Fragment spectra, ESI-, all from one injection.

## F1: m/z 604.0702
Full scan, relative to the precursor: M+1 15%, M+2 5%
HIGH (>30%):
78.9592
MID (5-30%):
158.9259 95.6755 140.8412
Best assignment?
Likely Guanosine diphosphate mannose, Nc1nc2c(ncn2C2OC(COP(=O)(O)OP(=O)(O)OC3OC(CO)C(O)C(O)C3O)C(O)C2O)c(=O)[nH]1 or a close isomer (C16H25N5O16P2, [M-H]-). Elutes at 14.2 min. Collision energy 77.
Candidates for C16H25N5O16P2 [M-H]-, with the chance of each: Guanosine diphosphate mannose, Nc1nc2c(ncn2C2OC(COP(=O)(O)OP(=O)(O)OC3OC(CO)C(O)C(O)C3O)C(O)C2O)c(=O)[nH]1, p=48%; something else, p=52%

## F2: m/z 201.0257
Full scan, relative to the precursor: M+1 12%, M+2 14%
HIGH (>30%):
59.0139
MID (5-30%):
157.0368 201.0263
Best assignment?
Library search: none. Formula candidates: C5H13O4S2- (score 0.18, explains 61%). Elutes at 4.8 min. Collision energy 77.

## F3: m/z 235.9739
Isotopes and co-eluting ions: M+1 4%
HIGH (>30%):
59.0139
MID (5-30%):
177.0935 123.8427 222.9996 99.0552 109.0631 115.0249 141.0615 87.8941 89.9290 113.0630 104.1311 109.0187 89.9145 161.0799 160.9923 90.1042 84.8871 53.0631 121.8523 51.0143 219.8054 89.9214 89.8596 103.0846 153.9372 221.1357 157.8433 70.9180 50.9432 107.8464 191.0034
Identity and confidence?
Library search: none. No formula scored well. Elutes at 5.4 min. Collision energy 77.

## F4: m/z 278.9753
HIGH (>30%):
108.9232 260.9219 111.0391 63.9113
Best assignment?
Reads as inorganic or metal-containing ion. Elutes at 7.5 min. Collision energy 77.

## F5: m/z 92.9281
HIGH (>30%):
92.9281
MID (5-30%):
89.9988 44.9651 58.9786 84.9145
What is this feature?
Reads as inorganic or metal-containing ion. Elutes at 7.4 min. Collision energy 77.

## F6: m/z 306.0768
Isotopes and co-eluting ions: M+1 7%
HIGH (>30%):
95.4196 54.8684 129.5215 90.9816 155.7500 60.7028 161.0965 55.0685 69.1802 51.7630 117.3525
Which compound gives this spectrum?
Best ion formula, uncertain: C10H16N3O6S-. Some main peaks are unassigned, so the spectrum may be mixed. Elutes at 10.7 min. Collision energy 77.

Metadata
Sample origin: Escherichia coli
Instrument: Thermo Orbitrap Exploris 240
Sample: treatment: untreated growth control; time: 0 h; material: bacterial cell pellet; strain: clinical isolate
Data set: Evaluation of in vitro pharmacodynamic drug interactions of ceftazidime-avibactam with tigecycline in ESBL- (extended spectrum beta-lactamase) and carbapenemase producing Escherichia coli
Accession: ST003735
